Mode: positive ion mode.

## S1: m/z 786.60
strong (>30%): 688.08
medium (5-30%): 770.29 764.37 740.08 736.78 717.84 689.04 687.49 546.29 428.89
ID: Best ion formula, uncertain: C44H85NO8P+. RT = 66.8 min

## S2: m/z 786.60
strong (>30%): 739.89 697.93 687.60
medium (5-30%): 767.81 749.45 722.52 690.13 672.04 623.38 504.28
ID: Best ion formula, uncertain: C44H85NO8P+. RT = 67.8 min

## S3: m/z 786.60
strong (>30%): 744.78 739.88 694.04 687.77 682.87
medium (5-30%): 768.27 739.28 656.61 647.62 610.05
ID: Best ion formula, uncertain: C44H85NO8P+. RT = 74.1 min

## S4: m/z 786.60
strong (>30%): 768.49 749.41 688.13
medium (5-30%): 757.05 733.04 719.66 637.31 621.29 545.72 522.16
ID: Best ion formula, uncertain: C44H85NO8P+. RT = 50.9 min

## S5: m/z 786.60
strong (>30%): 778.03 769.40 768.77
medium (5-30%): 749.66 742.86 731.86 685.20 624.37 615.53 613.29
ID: Best ion formula, uncertain: C44H85NO8P+. RT = 48.5 min

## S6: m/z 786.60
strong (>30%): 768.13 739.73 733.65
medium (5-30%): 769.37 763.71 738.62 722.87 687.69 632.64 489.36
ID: Best ion formula, uncertain: C44H85NO8P+. RT = 68.5 min

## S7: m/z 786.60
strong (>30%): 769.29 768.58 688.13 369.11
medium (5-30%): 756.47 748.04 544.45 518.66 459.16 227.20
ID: Best ion formula, uncertain: C44H85NO8P+. RT = 57.4 min

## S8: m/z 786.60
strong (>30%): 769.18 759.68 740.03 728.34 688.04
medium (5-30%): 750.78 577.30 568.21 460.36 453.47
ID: Best ion formula, uncertain: C44H85NO8P+. RT = 51.8 min

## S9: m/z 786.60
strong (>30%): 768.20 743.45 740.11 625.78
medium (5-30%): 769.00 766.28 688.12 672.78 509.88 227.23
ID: Best ion formula, uncertain: C44H85NO8P+. RT = 62.5 min

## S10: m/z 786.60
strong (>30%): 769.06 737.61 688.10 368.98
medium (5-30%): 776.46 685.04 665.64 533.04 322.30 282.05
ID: Best ion formula, uncertain: C44H85NO8P+. RT = 61.0 min

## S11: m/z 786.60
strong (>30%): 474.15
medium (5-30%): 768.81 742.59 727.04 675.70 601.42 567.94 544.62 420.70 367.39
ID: Best ion formula, uncertain: C44H85NO8P+. RT = 44.4 min

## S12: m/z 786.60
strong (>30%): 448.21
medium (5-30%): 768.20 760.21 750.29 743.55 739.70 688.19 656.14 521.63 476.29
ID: Best ion formula, uncertain: C44H85NO8P+. A better scan would help confirm this. Confidence 0.77. RT = 47.1 min

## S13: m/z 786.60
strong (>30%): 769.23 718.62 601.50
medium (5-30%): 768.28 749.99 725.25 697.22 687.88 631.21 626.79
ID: Best ion formula, uncertain: C44H85NO8P+. RT = 55.4 min

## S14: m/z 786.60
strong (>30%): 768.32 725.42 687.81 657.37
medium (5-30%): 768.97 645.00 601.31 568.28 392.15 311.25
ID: Best ion formula, uncertain: C44H85NO8P+. RT = 47.8 min

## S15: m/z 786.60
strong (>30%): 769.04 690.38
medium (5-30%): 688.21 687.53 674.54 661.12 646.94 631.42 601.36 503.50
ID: Best ion formula, uncertain: C44H85NO8P+. RT = 63.2 min

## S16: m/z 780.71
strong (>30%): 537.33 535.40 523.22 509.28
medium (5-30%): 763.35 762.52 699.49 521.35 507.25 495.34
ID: Best ion formula, uncertain: C48H94NO6+. A better scan would help confirm this. RT = 61.6 min

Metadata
Sample origin: Homo sapiens
Preparation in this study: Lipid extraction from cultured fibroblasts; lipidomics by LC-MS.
Sample metadata: treatment: mock infection; material: fibroblast cells; genotype: PEX11 knockdown
Title: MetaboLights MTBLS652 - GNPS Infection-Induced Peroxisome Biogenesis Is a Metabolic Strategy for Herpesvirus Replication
